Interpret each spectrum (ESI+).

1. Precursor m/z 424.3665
133.088 = 68, 301.275 = 69, 363.310 = 87 "C20H43O5+ loss of C2H7NO", 407.338 = 999 "C22H47O6+ loss of NH3",
408.344 = 191, 409.339 = 42, 422.367 = 24
-> [M+NH4]+ of C22H46O6; a weak lead is Laureth-5, CCCCCCCCCCCCOCCOCCOCCOCCOCCO or something close to it. Class: Organooxygen compounds. RT = 27.4 min.
Possible structures for C22H46O6 [M+NH4]+ (probability): Laureth-5, CCCCCCCCCCCCOCCOCCOCCOCCOCCO 67%; CC(C)CCCCCCCCCOCCOCCOCCOCCOCCO 4%; CCCCCC(C)CCCCCOCCOCCOCCOCCOCCO 3%; CCCCCCC(C)CCCCOCCOCCOCCOCCOCCO 3%; something else 23%

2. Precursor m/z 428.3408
91.050 = 167, 95.090 = 38, 96.050 = 52, 103.055 = 155 "C8H7+",
105.069 = 121 "C8H9+", 107.072 = 72 "C4H11O3+", 109.094 = 44, 118.078 = 46,
121.064 = 249 "C8H9O+", 122.073 = 48, 131.079 = 49, 133.091 = 62,
271.155 = 652 "C14H23O5+ loss of C10H23N", 273.206 = 32, 277.218 = 47, 285.171 = 999 "C15H25O5+ loss of C9H21N",
286.187 = 128, 287.238 = 65, 288.259 = 68, 289.213 = 61,
291.231 = 675, 292.232 = 81, 305.252 = 76, 307.155 = 105,
312.298 = 42, 335.258 = 364 "C21H35O3+ loss of C3H11NO2", 336.280 = 70, 366.201 = 56,
377.355 = 41, 391.310 = 32, 410.315 = 37, 410.408 = 32,
411.316 = 376, 412.318 = 79, 426.239 = 63, 426.311 = 73
-> Likely formula C24H42O5 ([M+NH4]+, ion C24H46NO5+). RT = 27.3 min

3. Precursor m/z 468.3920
133.088 = 122, 283.176 = 530 "C12H27O7+ loss of C12H27N", 284.182 = 67, 301.274 = 123,
302.280 = 34, 363.317 = 49, 407.340 = 84 "C22H47O6+ loss of C2H7NO", 451.368 = 999 "C24H51O7+ loss of NH3",
452.368 = 213, 453.359 = 49, 468.395 = 55 "C24H54NO7+ (precursor)"
-> [M+NH4]+ of C24H50O7; a weak lead is Hexaethylene glycol monododecyl ether, CCCCCCCCCCCCOCCOCCOCCOCCOCCOCCO or something close to it. Class: Organooxygen compounds. RT = 27.3 min.
Possible structures for C24H50O7 [M+NH4]+ (probability): Hexaethylene glycol monododecyl ether, CCCCCCCCCCCCOCCOCCOCCOCCOCCOCCO 66%; something else 34%

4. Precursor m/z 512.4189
111.111 = 22, 117.088 = 25, 133.089 = 92, 283.179 = 83 "C12H27O7+",
301.274 = 169, 302.275 = 55, 303.272 = 23, 309.188 = 40,
327.203 = 534 "C14H31O8+ loss of C12H27N", 328.209 = 66, 359.215 = 31, 407.339 = 59 "C22H47O6+ loss of C4H11NO2",
451.368 = 93 "C24H51O7+ loss of C2H7NO", 452.377 = 24, 495.394 = 999 "C26H55O8+ loss of NH3", 496.395 = 297,
497.404 = 59, 499.362 = 28, 510.460 = 21, 510.545 = 23
-> [M+NH4]+ of C26H54O8; a weak lead is Dodecylheptaglycol, CCCCCCCCCCCCOCCOCCOCCOCCOCCOCCOCCO or something close to it. Class: Organooxygen compounds. RT = 27.2 min.
Possible structures for C26H54O8 [M+NH4]+ (probability): Dodecylheptaglycol, CCCCCCCCCCCCOCCOCCOCCOCCOCCOCCOCCO 59%; something else 41%

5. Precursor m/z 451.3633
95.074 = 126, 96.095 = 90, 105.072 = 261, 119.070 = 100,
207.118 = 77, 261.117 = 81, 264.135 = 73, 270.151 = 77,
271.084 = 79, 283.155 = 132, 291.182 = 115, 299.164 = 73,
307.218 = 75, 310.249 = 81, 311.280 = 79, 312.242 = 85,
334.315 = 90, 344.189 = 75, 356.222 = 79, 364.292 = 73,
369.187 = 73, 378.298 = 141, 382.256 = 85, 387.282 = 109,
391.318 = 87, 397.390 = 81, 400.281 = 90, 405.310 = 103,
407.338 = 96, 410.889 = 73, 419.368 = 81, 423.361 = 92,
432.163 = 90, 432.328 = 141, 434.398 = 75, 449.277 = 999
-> Composition C24H51O7+; not identified further. Another ion of the same compound would help confirm this. Some main peaks are unassigned, so the spectrum may be mixed. RT = 27.3 min

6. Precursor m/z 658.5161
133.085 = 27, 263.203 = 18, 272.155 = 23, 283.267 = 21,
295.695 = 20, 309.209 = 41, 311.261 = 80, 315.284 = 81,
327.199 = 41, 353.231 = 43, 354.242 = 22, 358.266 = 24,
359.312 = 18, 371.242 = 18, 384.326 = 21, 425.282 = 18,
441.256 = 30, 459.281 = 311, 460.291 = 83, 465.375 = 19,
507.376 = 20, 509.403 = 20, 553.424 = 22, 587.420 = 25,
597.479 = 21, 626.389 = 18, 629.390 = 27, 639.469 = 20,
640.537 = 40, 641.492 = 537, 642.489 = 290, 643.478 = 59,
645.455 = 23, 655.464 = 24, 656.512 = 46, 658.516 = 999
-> Best ion formula, uncertain: C33H72NO11+. This scan alone may not settle the call. RT = 27.3 min

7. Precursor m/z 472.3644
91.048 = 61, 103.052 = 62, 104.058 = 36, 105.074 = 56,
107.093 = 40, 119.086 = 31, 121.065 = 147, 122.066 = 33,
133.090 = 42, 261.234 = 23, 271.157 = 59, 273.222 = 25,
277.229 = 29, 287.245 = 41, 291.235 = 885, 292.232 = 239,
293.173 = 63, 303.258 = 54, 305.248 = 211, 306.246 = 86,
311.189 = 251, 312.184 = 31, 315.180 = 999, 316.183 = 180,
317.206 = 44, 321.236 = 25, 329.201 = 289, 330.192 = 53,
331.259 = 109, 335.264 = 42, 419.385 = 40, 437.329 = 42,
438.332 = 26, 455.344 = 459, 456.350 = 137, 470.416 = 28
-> Likely formula C26H46O6 ([M+NH4]+, ion C26H50NO6+). Some main peaks are unassigned, so the spectrum may be mixed. RT = 27.1 min

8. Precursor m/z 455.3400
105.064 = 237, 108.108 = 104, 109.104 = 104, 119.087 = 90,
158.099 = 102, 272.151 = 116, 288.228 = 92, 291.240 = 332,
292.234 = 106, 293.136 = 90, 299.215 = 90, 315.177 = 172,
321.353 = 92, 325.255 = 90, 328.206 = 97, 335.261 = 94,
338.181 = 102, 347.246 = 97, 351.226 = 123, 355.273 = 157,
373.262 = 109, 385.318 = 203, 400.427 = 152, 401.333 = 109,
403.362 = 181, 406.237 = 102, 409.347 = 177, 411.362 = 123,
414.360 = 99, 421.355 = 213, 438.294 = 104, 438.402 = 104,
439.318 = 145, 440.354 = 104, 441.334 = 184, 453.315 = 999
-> Best ion formula, uncertain: C26H47O6+. Another ion of the same compound would help confirm this. Some main peaks are unassigned, so the spectrum may be mixed. RT = 27.2 min

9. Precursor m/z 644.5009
117.093 = 20, 133.098 = 16, 265.160 = 15, 301.273 = 119 "C18H37O3+",
302.281 = 18, 305.237 = 17, 309.184 = 42 "C21H25O2+", 310.204 = 14,
327.197 = 18, 353.216 = 23, 371.226 = 17, 397.255 = 22,
411.369 = 25, 415.254 = 33 "C18H39O10+", 451.364 = 14, 459.279 = 164 "C20H43O11+ loss of C12H27N",
460.289 = 35, 491.290 = 31, 495.368 = 16, 497.447 = 15,
498.441 = 14, 539.414 = 21, 583.446 = 34 "C30H63O10+ loss of C2H7NO", 624.517 = 28,
625.516 = 18, 627.473 = 638 "C32H67O11+ loss of NH3", 628.477 = 266, 629.472 = 73,
630.469 = 14, 631.443 = 72, 631.698 = 18, 642.520 = 39,
644.498 = 999 "C32H70NO11+ (precursor)"
-> Likely formula C32H66O11 ([M+NH4]+, ion C32H70NO11+). RT = 26.9 min.
Possible structures for C32H66O11 [M+NH4]+ (probability): CCCCCCCCCCCCOCCOCCOCCOCCOCCOCCOCCOCCOCCOCCO 49%; something else 51%

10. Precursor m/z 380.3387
133.088 = 130, 319.285 = 44 "C18H39O4+ loss of C2H7NO", 363.313 = 999 "C20H43O5+ loss of NH3", 364.316 = 219,
365.318 = 25
-> [M+NH4]+ of C20H42O5; probably 3,6,9,12-Tetraoxatetracosan-1-ol, CCCCCCCCCCCCOCCOCCOCCOCCO or a near isomer. Class: Organooxygen compounds. RT = 27.5 min.
Possible structures for C20H42O5 [M+NH4]+ (probability): 3,6,9,12-Tetraoxatetracosan-1-ol, CCCCCCCCCCCCOCCOCCOCCOCCO 84%; something else 16%

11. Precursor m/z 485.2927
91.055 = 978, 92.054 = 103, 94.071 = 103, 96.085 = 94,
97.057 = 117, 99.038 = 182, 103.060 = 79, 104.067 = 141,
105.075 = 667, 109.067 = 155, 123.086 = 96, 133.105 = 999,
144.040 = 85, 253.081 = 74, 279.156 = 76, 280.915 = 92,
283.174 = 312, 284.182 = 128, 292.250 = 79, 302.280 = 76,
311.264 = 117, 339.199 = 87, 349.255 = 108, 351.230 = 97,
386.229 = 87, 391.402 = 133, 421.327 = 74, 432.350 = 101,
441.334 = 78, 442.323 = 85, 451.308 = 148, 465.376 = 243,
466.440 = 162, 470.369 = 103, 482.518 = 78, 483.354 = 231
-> Best ion formula, uncertain: C29H41O6+. Some main peaks are unassigned, so the spectrum may be mixed. RT = 27.4 min

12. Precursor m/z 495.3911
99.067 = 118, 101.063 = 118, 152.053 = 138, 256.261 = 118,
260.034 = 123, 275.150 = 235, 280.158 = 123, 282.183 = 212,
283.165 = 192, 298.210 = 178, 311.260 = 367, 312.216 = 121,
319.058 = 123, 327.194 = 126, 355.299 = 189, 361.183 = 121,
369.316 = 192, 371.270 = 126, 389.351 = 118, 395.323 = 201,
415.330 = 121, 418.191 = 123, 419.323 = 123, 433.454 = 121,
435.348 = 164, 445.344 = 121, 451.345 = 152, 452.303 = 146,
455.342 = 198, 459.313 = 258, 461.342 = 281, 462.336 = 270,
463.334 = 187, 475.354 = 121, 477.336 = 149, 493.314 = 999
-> Best ion formula, uncertain: C26H55O8+. Another ion of the same compound would help confirm this. Some main peaks are unassigned, so the spectrum may be mixed. RT = 27.3 min

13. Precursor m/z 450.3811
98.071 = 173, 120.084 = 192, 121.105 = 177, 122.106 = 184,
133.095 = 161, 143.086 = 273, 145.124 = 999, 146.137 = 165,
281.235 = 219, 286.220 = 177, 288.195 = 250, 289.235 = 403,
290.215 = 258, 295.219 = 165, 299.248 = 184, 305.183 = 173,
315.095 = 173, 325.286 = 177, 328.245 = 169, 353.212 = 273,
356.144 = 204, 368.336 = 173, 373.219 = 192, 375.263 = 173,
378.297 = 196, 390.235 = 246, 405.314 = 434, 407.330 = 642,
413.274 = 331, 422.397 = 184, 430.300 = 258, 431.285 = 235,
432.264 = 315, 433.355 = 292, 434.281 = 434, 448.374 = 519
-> Neutral losses: NH3 to 433.355. By mass alone: 145.124 C8H17O2+. Formula: undetermined. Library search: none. RT = 26.9 min

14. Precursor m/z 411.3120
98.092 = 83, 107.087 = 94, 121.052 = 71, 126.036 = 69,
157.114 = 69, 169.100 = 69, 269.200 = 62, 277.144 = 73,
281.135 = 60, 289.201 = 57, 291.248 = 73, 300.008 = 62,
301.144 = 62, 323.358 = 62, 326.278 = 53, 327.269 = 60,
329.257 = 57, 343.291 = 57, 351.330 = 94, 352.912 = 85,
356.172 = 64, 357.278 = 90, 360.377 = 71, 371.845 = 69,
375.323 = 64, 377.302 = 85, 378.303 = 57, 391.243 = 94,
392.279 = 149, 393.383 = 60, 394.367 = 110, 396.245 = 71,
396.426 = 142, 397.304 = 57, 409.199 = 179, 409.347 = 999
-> Best ion formula, uncertain: C24H43O5+. Another ion of the same compound would help confirm this. RT = 27.2 min

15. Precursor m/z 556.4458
133.092 = 61, 283.170 = 37, 301.275 = 168 "C18H37O3+", 302.284 = 28,
309.191 = 35, 327.203 = 75 "C14H31O8+", 353.219 = 27, 371.229 = 374 "C16H35O9+ loss of C12H27N",
372.229 = 58, 403.243 = 21, 407.341 = 51, 451.369 = 33,
495.388 = 66 "C26H55O8+ loss of C2H7NO", 496.394 = 25, 539.418 = 999 "C28H59O9+ loss of NH3", 540.419 = 260,
541.427 = 77, 543.395 = 27, 556.448 = 361 "C28H62NO9+ (precursor)"
-> [M+NH4]+ of C28H58O9; a weak lead is Octaethylene glycol monododecyl ether, CCCCCCCCCCCCOCCOCCOCCOCCOCCOCCOCCOCCO or something close to it. Class: Organooxygen compounds. RT = 27.1 min.
Possible structures for C28H58O9 [M+NH4]+ (probability): Octaethylene glycol monododecyl ether, CCCCCCCCCCCCOCCOCCOCCOCCOCCOCCOCCOCCO 68%; something else 32%

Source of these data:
Organism or sample type: Micromonospora aurantiaca
MS platform: micrOTOF-Q II
Preparation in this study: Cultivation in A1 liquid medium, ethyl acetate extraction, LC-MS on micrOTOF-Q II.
Sample: extract: ethyl acetate; medium: A1 liquid medium; material: culture extract
Study: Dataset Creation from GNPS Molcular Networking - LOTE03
